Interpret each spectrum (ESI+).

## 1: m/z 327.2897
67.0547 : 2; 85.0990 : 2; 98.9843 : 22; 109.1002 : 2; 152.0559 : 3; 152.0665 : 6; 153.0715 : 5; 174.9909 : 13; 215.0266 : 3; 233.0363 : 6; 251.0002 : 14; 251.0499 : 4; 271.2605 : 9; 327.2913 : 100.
Ion formula probably C20H39O3+. This spectrum alone may not be enough to confirm it. RT = 187 s

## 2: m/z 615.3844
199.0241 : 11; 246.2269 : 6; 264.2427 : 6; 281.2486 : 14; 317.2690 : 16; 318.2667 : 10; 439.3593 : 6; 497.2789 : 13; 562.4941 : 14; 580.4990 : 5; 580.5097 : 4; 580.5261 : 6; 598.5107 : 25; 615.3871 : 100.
Ion formula C34H56NaO8+; adduct and structure open. Another ion of the same compound would help confirm this. RT = 184 s

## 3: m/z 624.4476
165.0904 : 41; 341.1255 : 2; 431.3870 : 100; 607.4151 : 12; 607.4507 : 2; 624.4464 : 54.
Ion formula C35H62NO8+; adduct and structure open. This scan alone may not settle the call. RT = 188 s

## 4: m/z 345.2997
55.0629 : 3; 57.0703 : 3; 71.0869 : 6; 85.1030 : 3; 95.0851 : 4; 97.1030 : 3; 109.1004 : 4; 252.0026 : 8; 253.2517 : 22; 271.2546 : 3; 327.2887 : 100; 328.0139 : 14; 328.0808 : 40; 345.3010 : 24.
Ion C20H41O4+, likely [M+H]+ of C20H40O4; structure open. This scan alone may not settle the call. (p = 0.85). RT = 185 s.
Assigned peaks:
- m/z 71.0869 C5H11+
- m/z 327.2887 C20H39O3+ loss of H2O
- m/z 345.3010 C20H41O4+ precursor

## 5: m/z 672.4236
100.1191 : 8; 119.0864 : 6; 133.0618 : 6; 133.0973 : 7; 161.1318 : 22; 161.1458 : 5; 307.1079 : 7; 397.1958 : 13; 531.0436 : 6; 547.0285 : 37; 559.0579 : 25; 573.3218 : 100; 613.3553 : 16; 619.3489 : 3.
Losses from the precursor: C3H9N to 613.3553. Low-mass fragments fit 133.0973 C5H13N2O2+, 119.0864 C9H11+. Formula: undetermined. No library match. RT = 186 s

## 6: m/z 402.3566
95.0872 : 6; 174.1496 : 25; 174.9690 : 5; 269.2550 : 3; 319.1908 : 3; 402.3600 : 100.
Ion formula probably C23H48NO4+. (p = 0.80). RT = 186 s.
Assigned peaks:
- m/z 174.1496 C9H20NO2+
- m/z 402.3600 C23H48NO4+ precursor
Possible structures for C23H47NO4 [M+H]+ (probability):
- 1-(1,5-dihydroxypentan-3-ylamino)butan-2-yl tetradecanoate, CCCCCCCCCCCCCC(=O)OC(CC)CNC(CCO)CCO (23%)
- other (77%)

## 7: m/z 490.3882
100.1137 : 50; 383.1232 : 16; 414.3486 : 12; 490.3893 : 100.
Ion formula C30H52NO4+; adduct and structure open. This scan alone may not settle the call. RT = 186 s

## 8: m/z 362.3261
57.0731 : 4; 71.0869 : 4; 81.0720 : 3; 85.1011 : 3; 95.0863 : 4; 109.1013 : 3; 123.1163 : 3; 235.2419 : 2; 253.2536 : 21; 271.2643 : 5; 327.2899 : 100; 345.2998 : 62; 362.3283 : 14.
Likely the lipid MG 17:0 (C20H40O4, [M+NH4]+). (p = 0.83). RT = 185 s.
Assigned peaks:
- m/z 253.2536 C17H33O+
- m/z 271.2643 C17H35O2+ loss of C3H9NO2
- m/z 327.2899 C20H39O3+ loss of H2O + NH3
- m/z 345.2998 C20H41O4+ loss of NH3
- m/z 362.3283 C20H44NO4+ precursor

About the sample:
Run type: pooled QC
Method: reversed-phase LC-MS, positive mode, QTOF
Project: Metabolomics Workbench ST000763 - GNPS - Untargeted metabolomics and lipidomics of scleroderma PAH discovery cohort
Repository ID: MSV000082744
